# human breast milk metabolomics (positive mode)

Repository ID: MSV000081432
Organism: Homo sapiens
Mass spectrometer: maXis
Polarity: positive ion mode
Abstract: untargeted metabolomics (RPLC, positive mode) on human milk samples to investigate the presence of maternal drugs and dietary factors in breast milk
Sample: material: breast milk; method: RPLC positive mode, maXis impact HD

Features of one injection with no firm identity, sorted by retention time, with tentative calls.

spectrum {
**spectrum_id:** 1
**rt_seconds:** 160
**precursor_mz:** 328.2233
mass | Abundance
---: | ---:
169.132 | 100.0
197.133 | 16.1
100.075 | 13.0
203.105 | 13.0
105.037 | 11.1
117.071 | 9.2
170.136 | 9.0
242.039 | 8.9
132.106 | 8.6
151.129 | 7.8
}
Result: Ion formula probably C16H30N3O4+.
Ranked candidates for C16H29N3O4 [M+H]+: Pro-Val-Ile, CCC(C)C(NC(=O)C(NC(=O)C1CCCN1)C(C)C)C(=O)O, p=0.20; something else, p=0.80
Peak assignments: 100.075: C5H10NO+; 117.071: C9H9+; 169.132: C9H17N2O+; 197.133: C15H17+

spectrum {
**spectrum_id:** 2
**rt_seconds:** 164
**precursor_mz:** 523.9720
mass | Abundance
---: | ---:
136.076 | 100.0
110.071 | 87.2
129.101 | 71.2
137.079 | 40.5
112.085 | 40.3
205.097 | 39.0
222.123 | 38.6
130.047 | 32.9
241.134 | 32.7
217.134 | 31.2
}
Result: No annotation.

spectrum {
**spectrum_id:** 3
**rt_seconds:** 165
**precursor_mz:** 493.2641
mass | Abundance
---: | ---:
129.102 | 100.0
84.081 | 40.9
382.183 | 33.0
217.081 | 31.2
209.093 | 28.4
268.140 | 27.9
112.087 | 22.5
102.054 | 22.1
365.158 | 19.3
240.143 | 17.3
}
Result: Low-mass fragments fit 102.054 C4H8NO2+, 84.081 C5H10N+.
